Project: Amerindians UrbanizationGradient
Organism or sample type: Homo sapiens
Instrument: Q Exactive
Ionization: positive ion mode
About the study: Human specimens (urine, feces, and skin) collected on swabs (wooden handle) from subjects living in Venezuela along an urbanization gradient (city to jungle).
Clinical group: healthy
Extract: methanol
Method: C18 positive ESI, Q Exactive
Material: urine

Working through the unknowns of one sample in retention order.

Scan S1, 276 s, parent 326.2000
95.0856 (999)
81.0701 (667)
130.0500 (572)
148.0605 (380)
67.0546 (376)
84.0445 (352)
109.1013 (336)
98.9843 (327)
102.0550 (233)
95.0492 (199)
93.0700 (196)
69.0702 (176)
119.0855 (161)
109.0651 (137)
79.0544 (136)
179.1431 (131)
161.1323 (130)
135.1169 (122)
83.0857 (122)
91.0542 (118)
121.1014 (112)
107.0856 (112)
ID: Ranked ion formulas (unconfirmed): C14H32NO5S+ (94% of fragment height). Assuming C14H32NO5S+: fragment formulas: 179.1431 C12H19O+, 161.1323 C12H17+, 148.0605 C5H10NO4+, 135.1169 C10H15+, 130.0500 C5H8NO3+, 121.1014 C9H13+, 119.0855 C9H11+, 109.1013 C8H13+, 109.0651 C7H9O+, 107.0856 C8H11+, 102.0550 C4H8NO2+, 95.0856 C7H11+, 95.0492 C6H7O+, 93.0700 C7H9+, 91.0542 C7H7+, 84.0445 C4H6NO+, 83.0857 C6H11+, 81.0701 C6H9+, 79.0544 C6H7+, 69.0702 C5H9+, 67.0546 C5H7+.

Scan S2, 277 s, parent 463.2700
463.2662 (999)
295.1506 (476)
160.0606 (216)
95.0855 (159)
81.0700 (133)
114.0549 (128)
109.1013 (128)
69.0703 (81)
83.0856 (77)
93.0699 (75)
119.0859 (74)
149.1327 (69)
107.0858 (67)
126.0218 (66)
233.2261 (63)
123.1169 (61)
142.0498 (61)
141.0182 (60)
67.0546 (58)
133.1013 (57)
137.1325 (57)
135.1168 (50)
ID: Fragments with one fitting formula: 149.1327 C11H17+, 142.0498 C6H8NO3+, 137.1325 C10H17+, 135.1168 C10H15+, 133.1013 C10H13+, 123.1169 C9H15+, 119.0859 C9H11+, 114.0549 C5H8NO2+, 109.1013 C8H13+, 107.0858 C8H11+, 95.0855 C7H11+, 93.0699 C7H9+, 83.0856 C6H11+, 81.0700 C6H9+, 69.0703 C5H9+, 67.0546 C5H7+.

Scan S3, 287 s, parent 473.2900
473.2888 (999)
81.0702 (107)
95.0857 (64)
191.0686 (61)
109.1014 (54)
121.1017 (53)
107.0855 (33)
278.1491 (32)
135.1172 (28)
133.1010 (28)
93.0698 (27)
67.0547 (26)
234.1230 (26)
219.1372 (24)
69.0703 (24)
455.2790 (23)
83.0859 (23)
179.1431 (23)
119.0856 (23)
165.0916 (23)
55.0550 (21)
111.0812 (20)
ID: Best ion formula, uncertain: C28H41O6+. Confidence 0.80.
Peak formulas, by exact mass: 473.2888: C28H41O6+ (precursor); 455.2790: C28H39O5+ (H2O lost); 219.1372: C14H19O2+; 179.1431: C12H19O+; 165.0916: C10H13O2+; 135.1172: C10H15+; 133.1010: C10H13+; 121.1017: C9H13+; 119.0856: C9H11+; 111.0812: C7H11O+; 109.1014: C8H13+; 107.0855: C8H11+; 95.0857: C7H11+; 93.0698: C7H9+; 83.0859: C6H11+; 81.0702: C6H9+; 69.0703: C5H9+; 67.0547: C5H7+; 55.0550: C4H7+

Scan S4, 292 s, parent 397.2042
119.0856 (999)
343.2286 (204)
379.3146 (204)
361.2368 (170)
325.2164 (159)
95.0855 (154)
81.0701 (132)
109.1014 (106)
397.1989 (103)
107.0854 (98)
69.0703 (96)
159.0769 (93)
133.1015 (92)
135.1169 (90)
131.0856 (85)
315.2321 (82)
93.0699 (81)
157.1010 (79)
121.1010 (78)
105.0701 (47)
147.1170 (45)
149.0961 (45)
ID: Fragments with one fitting formula: 157.1010 C12H13+, 135.1169 C10H15+, 133.1015 C10H13+, 131.0856 C10H11+, 121.1010 C9H13+, 119.0856 C9H11+, 109.1014 C8H13+, 107.0854 C8H11+, 95.0855 C7H11+, 93.0699 C7H9+, 81.0701 C6H9+, 69.0703 C5H9+.

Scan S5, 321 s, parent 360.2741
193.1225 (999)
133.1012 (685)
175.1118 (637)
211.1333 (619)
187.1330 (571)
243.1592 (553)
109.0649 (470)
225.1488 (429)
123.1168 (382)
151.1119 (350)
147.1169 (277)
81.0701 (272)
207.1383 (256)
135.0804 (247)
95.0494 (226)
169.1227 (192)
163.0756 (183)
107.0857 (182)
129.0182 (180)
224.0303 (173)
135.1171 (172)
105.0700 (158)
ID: Best ion formula, uncertain: C19H38NO5+. Confidence 0.53.
Peak formulas, by exact mass: 243.1592: C13H23O4+; 193.1225: C12H17O2+; 187.1330: C10H19O3+; 175.1118: C12H15O+; 169.1227: C10H17O2+; 163.0756: C10H11O2+; 151.1119: C10H15O+; 147.1169: C11H15+; 135.1171: C10H15+; 135.0804: C9H11O+; 133.1012: C10H13+; 129.0182: C5H5O4+; 123.1168: C9H15+; 109.0649: C7H9O+; 107.0857: C8H11+; 105.0700: C8H9+; 95.0494: C6H7O+; 81.0701: C6H9+

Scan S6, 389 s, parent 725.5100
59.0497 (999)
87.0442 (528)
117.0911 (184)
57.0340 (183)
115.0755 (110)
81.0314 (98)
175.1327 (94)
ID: Ranked ion formulas (unconfirmed): C41H74O8P+ (92% of fragment height); C43H69N2O7+ (92% of fragment height). The first would be C41H73O8P as [M+H]+. Assuming C41H74O8P+: fragments: 175.1327 C9H19O3+, 117.0911 C6H13O2+, 115.0755 C6H11O2+, 87.0442 C4H7O2+, 59.0497 C3H7O+, 57.0340 C3H5O+.
